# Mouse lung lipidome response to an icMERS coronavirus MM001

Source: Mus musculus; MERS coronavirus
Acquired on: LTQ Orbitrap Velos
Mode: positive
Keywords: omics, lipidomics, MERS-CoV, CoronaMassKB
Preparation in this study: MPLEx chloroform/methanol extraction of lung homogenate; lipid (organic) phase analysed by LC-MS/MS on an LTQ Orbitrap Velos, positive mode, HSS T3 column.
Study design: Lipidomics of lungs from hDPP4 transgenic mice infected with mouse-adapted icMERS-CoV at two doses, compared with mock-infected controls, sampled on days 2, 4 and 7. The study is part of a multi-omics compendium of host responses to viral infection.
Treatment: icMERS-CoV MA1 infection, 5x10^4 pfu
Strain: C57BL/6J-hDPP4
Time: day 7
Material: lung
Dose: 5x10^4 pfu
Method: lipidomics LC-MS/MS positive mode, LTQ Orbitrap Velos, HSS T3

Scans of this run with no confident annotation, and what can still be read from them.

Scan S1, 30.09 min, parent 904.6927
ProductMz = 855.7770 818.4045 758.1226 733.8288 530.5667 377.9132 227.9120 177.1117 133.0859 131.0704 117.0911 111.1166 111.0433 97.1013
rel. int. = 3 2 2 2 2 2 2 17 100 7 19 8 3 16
annotation = - - - - - - - [C8H17O4+] [C6H13O3+] [C6H11O3+] [C6H13O2+] [C8H15+] - [C7H13+]
[M+NH4]+ of C46H94O15; a weak lead is CCCCCCCCCCCCCCCCCCOCCOCCOCCOCCOCCOCCOCCOCCOCCOCCOCCOCCOCCOCCO or something close to it.
Structure candidates for C46H94O15 [M+NH4]+, most likely first: CCCCCCCCCCCCCCCCCCOCCOCCOCCOCCOCCOCCOCCOCCOCCOCCOCCOCCOCCOCCO: 59%; none of these: 41%

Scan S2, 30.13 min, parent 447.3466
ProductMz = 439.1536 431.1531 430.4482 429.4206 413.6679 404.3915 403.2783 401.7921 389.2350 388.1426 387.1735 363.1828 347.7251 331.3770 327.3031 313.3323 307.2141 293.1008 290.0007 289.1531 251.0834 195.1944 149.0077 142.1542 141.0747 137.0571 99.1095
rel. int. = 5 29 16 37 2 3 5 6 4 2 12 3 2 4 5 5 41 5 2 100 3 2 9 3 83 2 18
Tentative composition C28H47O4+. Some main peaks are unassigned, so the spectrum may be mixed.

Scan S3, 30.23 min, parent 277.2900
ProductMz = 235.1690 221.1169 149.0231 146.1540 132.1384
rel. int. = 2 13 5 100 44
No confident formula. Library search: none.

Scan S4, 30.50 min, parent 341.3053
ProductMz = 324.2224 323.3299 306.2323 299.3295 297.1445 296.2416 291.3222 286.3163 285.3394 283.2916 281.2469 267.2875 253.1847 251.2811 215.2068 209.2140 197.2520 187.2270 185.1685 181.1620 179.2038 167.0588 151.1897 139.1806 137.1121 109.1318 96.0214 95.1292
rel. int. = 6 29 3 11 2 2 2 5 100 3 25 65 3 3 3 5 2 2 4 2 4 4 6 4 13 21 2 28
Tentative composition C21H41O3+. A better scan would help confirm this.

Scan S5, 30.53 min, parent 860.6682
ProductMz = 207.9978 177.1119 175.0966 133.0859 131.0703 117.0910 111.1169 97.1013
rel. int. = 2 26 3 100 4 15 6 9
annotation = - [C8H17O4+] - [C6H13O3+] [C6H11O3+] [C6H13O2+] [C8H15+] [C7H13+]
[M+NH4]+ of C44H90O14; a weak lead is CCCCCCCCCCCCCCCCCCOCCOCCOCCOCCOCCOCCOCCOCCOCCOCCOCCOCCOCCO or something close to it. Class: Organooxygen compounds.
Structure candidates for C44H90O14 [M+NH4]+, most likely first: CCCCCCCCCCCCCCCCCCOCCOCCOCCOCCOCCOCCOCCOCCOCCOCCOCCOCCOCCO: 54%; none of these: 46%

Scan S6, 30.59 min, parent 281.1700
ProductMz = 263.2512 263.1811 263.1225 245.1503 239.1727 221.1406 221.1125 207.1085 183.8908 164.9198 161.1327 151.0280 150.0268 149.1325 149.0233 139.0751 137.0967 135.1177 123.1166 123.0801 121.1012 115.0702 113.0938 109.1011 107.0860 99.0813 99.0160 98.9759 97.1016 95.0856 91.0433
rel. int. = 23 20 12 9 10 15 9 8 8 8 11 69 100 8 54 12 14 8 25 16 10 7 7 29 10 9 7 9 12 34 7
Low-mass fragments fit 161.1327 C12H17+, 149.1325 C11H17+, 137.0967 C9H13O+, 135.1177 C10H15+, 121.1012 C9H13+, 109.1011 C8H13+, 107.0860 C8H11+, 99.0813 C6H11O+, 97.1016 C7H13+, 95.0856 C7H11+. No confident formula. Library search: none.

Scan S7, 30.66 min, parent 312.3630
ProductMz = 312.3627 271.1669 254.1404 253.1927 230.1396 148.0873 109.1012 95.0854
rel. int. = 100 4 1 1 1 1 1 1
Low-mass fragments fit 109.1012 C8H13+, 95.0854 C7H11+. No confident formula. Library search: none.

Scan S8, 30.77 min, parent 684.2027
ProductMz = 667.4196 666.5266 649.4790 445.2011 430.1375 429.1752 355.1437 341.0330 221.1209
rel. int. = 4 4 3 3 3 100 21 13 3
Reads as siloxane background ion. A better scan would help confirm this.

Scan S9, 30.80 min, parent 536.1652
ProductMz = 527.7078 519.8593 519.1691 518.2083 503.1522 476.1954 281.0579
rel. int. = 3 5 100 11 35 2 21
Reads as siloxane background ion. A better scan would help confirm this.

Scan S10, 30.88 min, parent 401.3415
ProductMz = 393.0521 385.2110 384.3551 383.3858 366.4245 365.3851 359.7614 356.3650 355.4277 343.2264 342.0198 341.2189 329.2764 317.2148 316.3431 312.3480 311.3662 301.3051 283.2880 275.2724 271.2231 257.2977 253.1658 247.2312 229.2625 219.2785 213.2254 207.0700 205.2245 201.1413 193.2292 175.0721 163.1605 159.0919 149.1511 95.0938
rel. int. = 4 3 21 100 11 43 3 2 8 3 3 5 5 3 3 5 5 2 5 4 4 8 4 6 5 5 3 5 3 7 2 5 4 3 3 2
Tentative composition C27H45O2+. A better scan would help confirm this. Some main peaks are unassigned, so the spectrum may be mixed.

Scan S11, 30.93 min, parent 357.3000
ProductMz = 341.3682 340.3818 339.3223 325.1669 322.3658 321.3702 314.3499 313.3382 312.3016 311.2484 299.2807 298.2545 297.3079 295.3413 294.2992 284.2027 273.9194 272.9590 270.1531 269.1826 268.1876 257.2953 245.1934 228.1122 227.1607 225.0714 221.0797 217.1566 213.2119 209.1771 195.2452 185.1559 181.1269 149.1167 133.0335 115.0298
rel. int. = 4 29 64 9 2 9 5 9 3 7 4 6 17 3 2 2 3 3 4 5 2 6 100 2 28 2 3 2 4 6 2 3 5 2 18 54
The ion is C21H41O4+. A better scan would help confirm this. Some main peaks are unassigned, so the spectrum may be mixed.

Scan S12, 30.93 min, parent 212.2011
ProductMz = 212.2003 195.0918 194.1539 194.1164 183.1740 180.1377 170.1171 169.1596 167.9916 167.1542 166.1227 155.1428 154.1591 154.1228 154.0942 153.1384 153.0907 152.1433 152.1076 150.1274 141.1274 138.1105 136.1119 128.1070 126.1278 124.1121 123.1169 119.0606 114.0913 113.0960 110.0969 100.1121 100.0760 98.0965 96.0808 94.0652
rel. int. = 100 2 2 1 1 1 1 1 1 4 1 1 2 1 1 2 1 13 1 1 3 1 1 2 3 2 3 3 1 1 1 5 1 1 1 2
annotation = [precursor] - - - [C12H23O+] - - - - - - [C10H19O+] [C10H20N+] [C9H16NO+] - - - [C10H18N+] - [C10H16N+] [C9H17O+] - - [C7H14NO+] [C8H16N+] [C8H14N+] [C9H15+] - [C6H12NO+] [C7H13O+] [C7H12N+] [C6H14N+] [C5H10NO+] [C6H12N+] [C6H10N+] [C6H8N+]
C13H26NO+; most likely C13H25NO as [M+H]+. No structure assigned.

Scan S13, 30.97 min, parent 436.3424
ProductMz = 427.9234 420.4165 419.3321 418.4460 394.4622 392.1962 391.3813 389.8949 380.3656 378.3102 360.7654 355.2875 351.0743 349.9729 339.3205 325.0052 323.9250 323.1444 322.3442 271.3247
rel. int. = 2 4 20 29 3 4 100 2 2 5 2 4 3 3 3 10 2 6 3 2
Tentative composition C26H46NO4+. Some main peaks are unassigned, so the spectrum may be mixed.

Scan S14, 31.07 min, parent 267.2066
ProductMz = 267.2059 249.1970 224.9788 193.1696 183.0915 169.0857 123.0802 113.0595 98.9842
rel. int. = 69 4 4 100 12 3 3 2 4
annotation = [precursor] [C15H25N2O+] - [C12H21N2+] - - - - -
C15H27N2O2+; most likely C15H26N2O2 as [M+H]+. No structure assigned.

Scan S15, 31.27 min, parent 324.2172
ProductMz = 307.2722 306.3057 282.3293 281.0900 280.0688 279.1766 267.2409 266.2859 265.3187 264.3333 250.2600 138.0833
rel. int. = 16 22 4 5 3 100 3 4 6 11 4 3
Tentative composition C18H30NO4+. Some main peaks are unassigned, so the spectrum may be mixed.

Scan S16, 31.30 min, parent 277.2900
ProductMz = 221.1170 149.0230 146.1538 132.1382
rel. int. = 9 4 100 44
No confident formula. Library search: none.
